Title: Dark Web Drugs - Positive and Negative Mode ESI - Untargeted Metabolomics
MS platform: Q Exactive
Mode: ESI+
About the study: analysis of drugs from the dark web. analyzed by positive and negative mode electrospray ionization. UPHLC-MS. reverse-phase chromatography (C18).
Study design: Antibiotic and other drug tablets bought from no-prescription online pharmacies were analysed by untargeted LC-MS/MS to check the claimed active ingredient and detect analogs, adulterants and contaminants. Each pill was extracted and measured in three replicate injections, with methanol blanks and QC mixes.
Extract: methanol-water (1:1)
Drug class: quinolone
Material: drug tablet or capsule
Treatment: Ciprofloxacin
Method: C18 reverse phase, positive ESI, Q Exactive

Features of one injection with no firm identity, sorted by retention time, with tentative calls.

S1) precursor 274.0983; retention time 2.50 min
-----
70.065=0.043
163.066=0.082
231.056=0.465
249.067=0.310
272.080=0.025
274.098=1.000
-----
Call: Reads as metal adduct ion. Estimated probability 0.55.

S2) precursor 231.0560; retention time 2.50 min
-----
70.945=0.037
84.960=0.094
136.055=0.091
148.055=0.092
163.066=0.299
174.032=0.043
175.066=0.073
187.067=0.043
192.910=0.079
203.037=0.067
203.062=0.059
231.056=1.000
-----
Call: Precursor loses CO to 203.062, CO2 to 187.067.

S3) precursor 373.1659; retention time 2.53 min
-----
231.093=0.050 <C13H12FN2O+>
245.108=0.315
268.144=0.099 <C16H18N3O+>
288.150=0.691
332.140=1.000 <C17H19FN3O3+>
-----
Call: Best ion formula, uncertain: C19H22FN4O3+. Estimated probability 0.73.

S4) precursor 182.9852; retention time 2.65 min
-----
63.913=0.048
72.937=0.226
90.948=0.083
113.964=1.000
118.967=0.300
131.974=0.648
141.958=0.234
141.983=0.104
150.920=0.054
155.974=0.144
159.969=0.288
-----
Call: Reads as inorganic or metal-containing ion. Estimated probability 0.80.

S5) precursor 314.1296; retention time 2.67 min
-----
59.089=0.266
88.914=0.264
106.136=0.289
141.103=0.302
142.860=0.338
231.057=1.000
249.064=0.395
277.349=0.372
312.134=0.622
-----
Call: Ion formula C17H17FN3O2+; adduct and structure open. Another ion of the same compound would help confirm this. Some main peaks are unassigned, so the spectrum may be mixed.

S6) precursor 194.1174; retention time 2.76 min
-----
58.065=0.160 <C3H8N+>
135.044=0.534 <C8H7O2+>
194.117=1.000 <C11H16NO2+ (precursor)>
-----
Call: Tentatively (4-carboxyphenyl)methyl-trimethylazanium, C[N+](C)(C)Cc1ccc(C(=O)O)cc1 (C11H16NO2, [M]+). Estimated probability 0.58.
Candidates for C11H16NO2 [M]+, with the chance of each: (4-carboxyphenyl)methyl-trimethylazanium, C[N+](C)(C)Cc1ccc(C(=O)O)cc1 0.58; (3-carboxyphenyl)methyl-trimethylazanium, C[N+](C)(C)Cc1cccc(C(=O)O)c1 0.06; other 0.36

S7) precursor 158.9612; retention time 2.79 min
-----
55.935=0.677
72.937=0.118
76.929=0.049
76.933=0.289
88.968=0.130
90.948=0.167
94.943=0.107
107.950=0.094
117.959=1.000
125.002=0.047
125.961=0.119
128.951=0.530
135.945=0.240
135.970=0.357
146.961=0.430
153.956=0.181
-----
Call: Reads as inorganic or metal-containing ion. Estimated probability 0.80.

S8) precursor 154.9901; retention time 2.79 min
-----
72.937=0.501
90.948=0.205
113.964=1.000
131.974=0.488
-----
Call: Reads as inorganic or metal-containing ion. Estimated probability 0.80.

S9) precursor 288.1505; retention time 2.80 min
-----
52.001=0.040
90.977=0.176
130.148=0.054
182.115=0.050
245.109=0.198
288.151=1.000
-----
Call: Tentatively 1-cyclopropyl-6-fluoro-7-piperazin-1-ylquinolin-4-one, O=c1ccn(C2CC2)c2cc(N3CCNCC3)c(F)cc12 (C16H18FN3O, [M+H]+).

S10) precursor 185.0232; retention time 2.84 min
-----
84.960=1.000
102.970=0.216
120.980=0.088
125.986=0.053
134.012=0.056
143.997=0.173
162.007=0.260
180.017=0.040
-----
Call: Probably not a sample metabolite as such: calcium adduct ion, CaC5H9N2O3+. Estimated probability 0.93.

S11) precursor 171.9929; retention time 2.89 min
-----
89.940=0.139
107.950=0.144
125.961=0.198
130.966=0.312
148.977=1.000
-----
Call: Reads as inorganic or metal-containing ion. Estimated probability 0.80.

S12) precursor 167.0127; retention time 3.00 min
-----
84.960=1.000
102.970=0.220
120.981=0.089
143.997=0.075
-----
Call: Probably not a sample metabolite as such: calcium adduct ion, CaC5H7N2O2+. Estimated probability 0.89.

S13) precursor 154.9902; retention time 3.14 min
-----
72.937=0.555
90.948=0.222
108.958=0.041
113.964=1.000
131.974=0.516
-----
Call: Reads as inorganic or metal-containing ion. Estimated probability 0.80.

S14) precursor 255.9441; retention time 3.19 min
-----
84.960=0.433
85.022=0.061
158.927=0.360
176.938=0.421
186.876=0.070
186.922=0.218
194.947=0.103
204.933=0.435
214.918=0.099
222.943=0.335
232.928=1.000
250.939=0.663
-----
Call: Reads as inorganic or metal-containing ion. Estimated probability 0.80.

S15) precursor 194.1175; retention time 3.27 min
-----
58.066=0.157 <C3H8N+>
135.044=0.595 <C8H7O2+>
194.117=1.000 <C11H16NO2+ (precursor)>
-----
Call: Tentatively (4-carboxyphenyl)methyl-trimethylazanium, C[N+](C)(C)Cc1ccc(C(=O)O)cc1 (C11H16NO2, [M]+). Estimated probability 0.58.
Candidates for C11H16NO2 [M]+, with the chance of each: (4-carboxyphenyl)methyl-trimethylazanium, C[N+](C)(C)Cc1ccc(C(=O)O)cc1 0.58; (3-carboxyphenyl)methyl-trimethylazanium, C[N+](C)(C)Cc1cccc(C(=O)O)c1 0.06; other 0.36

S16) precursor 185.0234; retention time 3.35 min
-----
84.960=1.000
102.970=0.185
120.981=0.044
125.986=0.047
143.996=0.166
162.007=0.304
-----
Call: Probably not a sample metabolite as such: calcium adduct ion, CaC5H9N2O3+. Estimated probability 0.93.

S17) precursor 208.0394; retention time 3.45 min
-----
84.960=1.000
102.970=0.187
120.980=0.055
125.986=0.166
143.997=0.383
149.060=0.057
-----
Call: Probably not a sample metabolite as such: calcium adduct ion, CaC7H10N3O2+. Estimated probability 0.80.

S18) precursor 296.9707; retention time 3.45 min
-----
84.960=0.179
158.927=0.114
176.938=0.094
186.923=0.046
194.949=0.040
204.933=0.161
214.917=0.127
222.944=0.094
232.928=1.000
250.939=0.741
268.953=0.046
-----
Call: Reads as inorganic or metal-containing ion. Estimated probability 0.80.

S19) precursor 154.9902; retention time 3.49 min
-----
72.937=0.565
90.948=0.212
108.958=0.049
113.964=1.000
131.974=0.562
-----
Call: Reads as inorganic or metal-containing ion. Estimated probability 0.80.

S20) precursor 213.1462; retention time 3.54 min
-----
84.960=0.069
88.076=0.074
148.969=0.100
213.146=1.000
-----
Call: Reads as inorganic or metal-containing ion. A better scan would help confirm this. Estimated probability 0.78.

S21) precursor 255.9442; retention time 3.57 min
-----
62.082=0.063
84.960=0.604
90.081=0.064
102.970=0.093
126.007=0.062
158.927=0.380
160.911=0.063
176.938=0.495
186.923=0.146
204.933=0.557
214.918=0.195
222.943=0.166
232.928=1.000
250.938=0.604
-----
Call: Reads as inorganic or metal-containing ion. Estimated probability 0.80.

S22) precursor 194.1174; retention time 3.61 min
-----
58.065=0.183 <C3H8N+>
107.049=0.034 <C7H7O+>
135.044=0.567 <C8H7O2+>
194.117=1.000 <C11H16NO2+ (precursor)>
-----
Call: Tentatively (4-carboxyphenyl)methyl-trimethylazanium, C[N+](C)(C)Cc1ccc(C(=O)O)cc1 (C11H16NO2, [M]+). Estimated probability 0.58.
Candidates for C11H16NO2 [M]+, with the chance of each: (4-carboxyphenyl)methyl-trimethylazanium, C[N+](C)(C)Cc1ccc(C(=O)O)cc1 0.58; (3-carboxyphenyl)methyl-trimethylazanium, C[N+](C)(C)Cc1cccc(C(=O)O)c1 0.06; other 0.36
